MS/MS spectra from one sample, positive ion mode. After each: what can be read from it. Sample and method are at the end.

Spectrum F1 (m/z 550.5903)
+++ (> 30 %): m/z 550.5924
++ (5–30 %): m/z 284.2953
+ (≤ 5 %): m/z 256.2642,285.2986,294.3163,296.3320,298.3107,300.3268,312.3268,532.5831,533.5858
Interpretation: Ion formula probably C37H76NO+. This scan alone may not settle the call. (p = 0.85). Observed at 66.1 min.
Peak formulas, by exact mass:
- 284.2953: C18H38NO+
- 294.3163: C20H40N+
- 296.3320: C20H42N+
- 532.5831: C37H74N+ (H2O lost)
- 550.5924: C37H76NO+ (precursor)

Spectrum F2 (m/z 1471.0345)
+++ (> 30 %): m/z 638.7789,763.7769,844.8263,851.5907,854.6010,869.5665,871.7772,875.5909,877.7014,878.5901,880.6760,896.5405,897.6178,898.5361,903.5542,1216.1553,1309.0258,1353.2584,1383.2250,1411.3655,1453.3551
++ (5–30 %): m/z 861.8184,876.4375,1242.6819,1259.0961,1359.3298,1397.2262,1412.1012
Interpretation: Ion formula probably C81H150NO17P2+. This scan alone may not settle the call. Much of the strong signal is not assigned to this ion. Observed at 66.1 min.

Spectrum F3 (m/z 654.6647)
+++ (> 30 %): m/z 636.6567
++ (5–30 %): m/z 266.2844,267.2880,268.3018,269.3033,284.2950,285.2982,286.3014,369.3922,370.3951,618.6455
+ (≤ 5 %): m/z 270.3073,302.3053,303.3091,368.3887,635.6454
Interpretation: The ion is C42H86NO3+. What was isolated is the M+2 isotope of that ion. Observed at 66.1 min.

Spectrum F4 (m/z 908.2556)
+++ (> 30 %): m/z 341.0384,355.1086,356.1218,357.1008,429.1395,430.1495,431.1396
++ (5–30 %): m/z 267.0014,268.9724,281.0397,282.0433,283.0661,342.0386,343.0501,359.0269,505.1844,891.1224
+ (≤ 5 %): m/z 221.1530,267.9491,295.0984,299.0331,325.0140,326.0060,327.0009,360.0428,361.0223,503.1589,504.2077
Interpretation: Reads as siloxane background ion. This scan alone may not settle the call. (p = 0.93). Observed at 66.3 min.

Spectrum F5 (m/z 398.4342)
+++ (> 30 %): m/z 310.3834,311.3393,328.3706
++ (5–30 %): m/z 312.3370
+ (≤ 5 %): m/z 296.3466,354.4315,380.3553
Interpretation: The ion is C26H56NO+. This scan alone may not settle the call. Much of the strong signal is not assigned to this ion. Observed at 66.3 min.

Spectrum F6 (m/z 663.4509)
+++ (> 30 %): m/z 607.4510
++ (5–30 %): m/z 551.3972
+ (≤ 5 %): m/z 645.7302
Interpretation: The ion is C42H64O4P+. This scan alone may not settle the call. Much of the strong signal is not assigned to this ion. Observed at 66.5 min.

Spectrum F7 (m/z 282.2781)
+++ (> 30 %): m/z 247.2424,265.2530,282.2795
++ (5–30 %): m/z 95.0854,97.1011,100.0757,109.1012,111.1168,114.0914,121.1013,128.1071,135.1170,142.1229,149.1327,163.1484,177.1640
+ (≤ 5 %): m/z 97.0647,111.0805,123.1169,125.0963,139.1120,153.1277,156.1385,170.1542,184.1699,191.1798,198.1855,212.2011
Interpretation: Tentatively the lipid FA 18:1 amide (C18H35NO, [M+H]+). (p = 0.61). Observed at 66.6 min.
Peak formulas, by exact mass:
- 95.0854: C7H11+ (C11H25NO lost)
- 97.0647: C6H9O+ (C12H27N lost)
- 97.1011: C7H13+ (C11H23NO lost)
- 100.0757: C5H10NO+ (C13H26 lost)
- 109.1012: C8H13+ (C10H23NO lost)
- 111.0805: C7H11O+ (C11H25N lost)
- 111.1168: C8H15+ (C10H21NO lost)
- 114.0914: C6H12NO+ (C12H24 lost)
- 121.1013: C9H13+ (C9H23NO lost)
- 123.1169: C9H15+ (C9H21NO lost)
- 125.0963: C8H13O+ (C10H23N lost)
- 128.1071: C7H14NO+ (C11H22 lost)
- 135.1170: C10H15+ (C8H21NO lost)
- 139.1120: C9H15O+ (C9H21N lost)
- 142.1229: C8H16NO+ (C10H20 lost)
- 149.1327: C11H17+ (C7H19NO lost)
- 153.1277: C10H17O+ (C8H19N lost)
- 156.1385: C9H18NO+ (C9H18 lost)
- 170.1542: C10H20NO+ (C8H16 lost)
- 184.1699: C11H22NO+ (C7H14 lost)
- 198.1855: C12H24NO+ (C6H12 lost)
- 212.2011: C13H26NO+ (C5H10 lost)
- 247.2424: C18H31+ (H2O + NH3 lost)
- 265.2530: C18H33O+ (NH3 lost)
- 282.2795: C18H36NO+ (precursor)

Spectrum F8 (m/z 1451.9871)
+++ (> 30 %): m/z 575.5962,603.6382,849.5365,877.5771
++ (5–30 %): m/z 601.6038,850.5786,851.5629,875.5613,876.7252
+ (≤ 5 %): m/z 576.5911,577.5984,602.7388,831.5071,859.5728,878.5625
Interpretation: Ion formula probably C79H146NaO17P2+. This scan alone may not settle the call. Much of the strong signal is not assigned to this ion. Observed at 66.6 min.

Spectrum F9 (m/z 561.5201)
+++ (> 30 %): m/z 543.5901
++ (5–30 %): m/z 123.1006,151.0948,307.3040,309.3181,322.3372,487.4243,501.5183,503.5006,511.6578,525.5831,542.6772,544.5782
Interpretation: Reads as inorganic or metal-containing ion. (p = 0.65). Observed at 66.7 min.

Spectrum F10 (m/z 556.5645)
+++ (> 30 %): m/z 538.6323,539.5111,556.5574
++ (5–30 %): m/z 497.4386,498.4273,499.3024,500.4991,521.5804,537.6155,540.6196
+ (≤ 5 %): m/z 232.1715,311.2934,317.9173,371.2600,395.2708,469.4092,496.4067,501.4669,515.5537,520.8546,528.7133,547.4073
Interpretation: Ion formula probably C35H74NO3+. This scan alone may not settle the call. Much of the strong signal is not assigned to this ion. Observed at 66.7 min.

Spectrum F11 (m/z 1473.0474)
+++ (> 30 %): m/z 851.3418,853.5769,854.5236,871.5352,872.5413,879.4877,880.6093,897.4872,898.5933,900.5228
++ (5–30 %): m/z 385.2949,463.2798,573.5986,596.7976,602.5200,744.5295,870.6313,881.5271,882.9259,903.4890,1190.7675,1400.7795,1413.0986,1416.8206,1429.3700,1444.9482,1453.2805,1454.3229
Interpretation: Ion formula probably C81H152NO17P2+. Much of the strong signal is not assigned to this ion. Observed at 66.8 min.

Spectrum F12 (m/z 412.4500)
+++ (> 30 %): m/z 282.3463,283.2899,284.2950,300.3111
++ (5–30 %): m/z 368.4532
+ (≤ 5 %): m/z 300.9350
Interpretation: Ion formula probably C27H58NO+. This scan alone may not settle the call. Much of the strong signal is not assigned to this ion. Observed at 66.8 min.

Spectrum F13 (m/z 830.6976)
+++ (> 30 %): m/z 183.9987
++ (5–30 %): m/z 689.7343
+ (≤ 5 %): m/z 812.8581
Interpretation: Ion formula probably C48H97NO7P+. This scan alone may not settle the call. Observed at 66.8 min.

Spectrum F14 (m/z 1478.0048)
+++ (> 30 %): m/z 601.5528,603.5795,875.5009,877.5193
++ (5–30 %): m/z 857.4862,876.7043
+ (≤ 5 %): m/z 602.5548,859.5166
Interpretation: Ion formula probably C81H148NaO17P2+. This scan alone may not settle the call. Much of the strong signal is not assigned to this ion. Observed at 66.9 min.

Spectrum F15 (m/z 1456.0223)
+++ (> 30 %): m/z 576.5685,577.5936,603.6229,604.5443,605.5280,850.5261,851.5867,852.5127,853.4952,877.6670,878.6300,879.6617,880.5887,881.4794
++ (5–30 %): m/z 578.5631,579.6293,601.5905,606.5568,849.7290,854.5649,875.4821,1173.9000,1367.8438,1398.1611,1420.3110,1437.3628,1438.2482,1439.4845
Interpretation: Ion formula probably C81H149O17P2+. Another ion of the same compound would help confirm this. Much of the strong signal is not assigned to this ion. Observed at 66.9 min.

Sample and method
Organism or sample type: Homo sapiens
MS platform: LTQ Orbitrap Velos
Sample: time: 18 hours; method: lipidomics, positive mode; treatment: MERS-CoV delta4b mutant infection; material: Calu-3 2B4 cells
Title: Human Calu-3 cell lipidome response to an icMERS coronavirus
